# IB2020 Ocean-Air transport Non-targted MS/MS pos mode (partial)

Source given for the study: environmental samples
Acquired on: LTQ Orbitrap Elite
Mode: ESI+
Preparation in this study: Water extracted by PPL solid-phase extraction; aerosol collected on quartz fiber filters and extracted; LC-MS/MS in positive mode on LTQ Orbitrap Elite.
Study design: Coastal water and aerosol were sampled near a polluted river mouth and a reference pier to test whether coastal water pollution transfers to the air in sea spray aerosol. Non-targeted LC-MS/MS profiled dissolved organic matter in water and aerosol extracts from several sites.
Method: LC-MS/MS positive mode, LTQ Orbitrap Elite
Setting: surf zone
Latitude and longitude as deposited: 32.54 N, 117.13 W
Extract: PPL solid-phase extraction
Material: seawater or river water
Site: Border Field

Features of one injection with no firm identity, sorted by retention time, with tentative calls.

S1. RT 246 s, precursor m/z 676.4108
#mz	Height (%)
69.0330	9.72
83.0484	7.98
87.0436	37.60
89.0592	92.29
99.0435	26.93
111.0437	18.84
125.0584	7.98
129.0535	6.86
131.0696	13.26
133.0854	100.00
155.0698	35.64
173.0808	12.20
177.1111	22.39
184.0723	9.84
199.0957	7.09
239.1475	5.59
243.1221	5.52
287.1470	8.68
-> Best ion formula, uncertain: C30H62NO15+. Confidence 0.59.
Peaks: 69.0330 C4H5O+; 83.0484 C5H7O+; 87.0436 C4H7O2+; 89.0592 C4H9O2+; 99.0435 C5H7O2+; 111.0437 C6H7O2+; 125.0584 C7H9O2+; 129.0535 C6H9O3+; 131.0696 C6H11O3+; 133.0854 C6H13O3+; 155.0698 C8H11O3+; 173.0808 C8H13O4+; 177.1111 C8H17O4+; 199.0957 C10H15O4+; 239.1475 C10H23O6+; 243.1221 C12H19O5+; 287.1470 C14H23O6+
Chance of each structure for C30H58O15 [M+NH4]+: CCOCCOCCOCCOCCOCCOC1COC2C(OCCOCCOCCOCCOCCOCCO)COC12 (in silico) 12%; other 88%

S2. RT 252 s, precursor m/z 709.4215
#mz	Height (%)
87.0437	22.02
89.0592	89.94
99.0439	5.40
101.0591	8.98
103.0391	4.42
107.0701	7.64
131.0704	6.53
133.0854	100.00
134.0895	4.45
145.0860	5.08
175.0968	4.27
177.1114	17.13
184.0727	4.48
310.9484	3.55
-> Best ion formula, uncertain: C31H65O17+. This ion alone may not settle the call. Confidence 0.84.
Peaks: 87.0437 C4H7O2+; 89.0592 C4H9O2+; 99.0439 C5H7O2+; 101.0591 C5H9O2+; 103.0391 C4H7O3+; 107.0701 C4H11O3+; 131.0704 C6H11O3+; 133.0854 C6H13O3+; 145.0860 C7H13O3+; 177.1114 C8H17O4+

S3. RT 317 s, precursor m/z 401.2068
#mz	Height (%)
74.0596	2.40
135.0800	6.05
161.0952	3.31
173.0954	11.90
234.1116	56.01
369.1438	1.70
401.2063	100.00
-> Ion C22H29N2O5+, likely [M+H]+ of C22H28N2O5; structure open. Confidence 0.86.
Peaks: 74.0596 C3H8NO+; 135.0800 C9H11O+; 161.0952 C11H13O+; 173.0954 C12H13O+; 234.1116 C13H16NO3+ (loss of C9H13NO2); 401.2063 C22H29N2O5+ precursor
Chance of each structure for C22H28N2O5 [M+H]+: CC(Cc1ccc(OCC2CNC(=O)O2)cc1)NCC(O)COc1ccccc1 (in silico) 20%; other 80%

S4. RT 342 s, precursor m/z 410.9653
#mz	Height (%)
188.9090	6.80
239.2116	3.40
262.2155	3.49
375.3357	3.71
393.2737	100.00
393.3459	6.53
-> Reads as inorganic or metal-containing ion. A better scan would help confirm this. Confidence 0.78.

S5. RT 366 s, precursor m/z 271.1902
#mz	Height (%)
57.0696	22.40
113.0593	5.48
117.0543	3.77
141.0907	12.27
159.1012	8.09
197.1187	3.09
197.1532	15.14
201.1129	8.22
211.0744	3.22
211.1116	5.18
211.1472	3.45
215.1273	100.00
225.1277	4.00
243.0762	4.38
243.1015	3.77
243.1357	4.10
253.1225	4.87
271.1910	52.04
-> Ion C15H27O4+, likely [M+H]+ of C15H26O4; structure open. Confidence 0.86.
Peaks: 57.0696 C4H9+; 113.0593 C6H9O2+ (loss of C9H18O2); 141.0907 C8H13O2+ (loss of C7H14O2); 159.1012 C8H15O3+ (loss of C7H12O); 197.1532 C12H21O2+ (loss of C3H6O2); 215.1273 C11H19O4+ (loss of C4H8); 271.1910 C15H27O4+ precursor

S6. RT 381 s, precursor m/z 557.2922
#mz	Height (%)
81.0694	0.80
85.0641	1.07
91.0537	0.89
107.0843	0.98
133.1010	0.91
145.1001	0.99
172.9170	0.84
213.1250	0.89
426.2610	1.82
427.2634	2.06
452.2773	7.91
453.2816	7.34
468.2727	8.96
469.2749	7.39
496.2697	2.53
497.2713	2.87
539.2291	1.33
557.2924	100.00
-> Ion formula C26H46NaO11+; adduct and structure open. Class: Phenol ethers. This ion alone may not settle the call. Confidence 0.98.
Peaks: 81.0694 C6H9+; 85.0641 C5H9O+; 91.0537 C7H7+; 107.0843 C8H11+; 133.1010 C10H13+; 145.1001 C11H13+; 427.2634 C21H40NaO7+ (loss of C5H6O4); 469.2749 C23H42NaO8+ (loss of C3H4O3); 557.2924 C26H46NaO11+ precursor

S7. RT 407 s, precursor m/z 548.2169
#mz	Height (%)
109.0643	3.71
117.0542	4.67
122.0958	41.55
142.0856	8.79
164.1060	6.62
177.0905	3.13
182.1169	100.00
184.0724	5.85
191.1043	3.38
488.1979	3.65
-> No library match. Candidate ion formulas, none certain: C33H30N3O5+ (88% of fragment height). Fragments with one fitting formula: 164.1060 C10H14NO+, 142.0856 C7H12NO2+, 122.0958 C8H12N+.

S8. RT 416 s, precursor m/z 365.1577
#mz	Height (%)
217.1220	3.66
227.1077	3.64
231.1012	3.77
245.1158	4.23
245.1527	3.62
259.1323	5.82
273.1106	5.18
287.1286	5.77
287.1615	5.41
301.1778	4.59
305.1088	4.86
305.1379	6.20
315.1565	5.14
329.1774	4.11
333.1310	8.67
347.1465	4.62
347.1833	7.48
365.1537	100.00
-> Best ion formula, uncertain: C17H26NaO7+. A better scan would help confirm this. Confidence 0.79.
Peaks: 217.1220 C14H17O2+ (loss of C3H9NaO5); 231.1012 C14H15O3+ (loss of C3H11NaO4); 245.1158 C15H17O3+ (loss of C2H9NaO4); 245.1527 C16H21O2+ (loss of CH5NaO5); 259.1323 C16H19O3+ (loss of CH7NaO4); 273.1106 C16H17O4+ (loss of CH9NaO3); 287.1615 C16H24NaO3+ (loss of CH2O4); 305.1379 C17H21O5+ (loss of H5NaO2); 365.1537 C17H26NaO7+ precursor
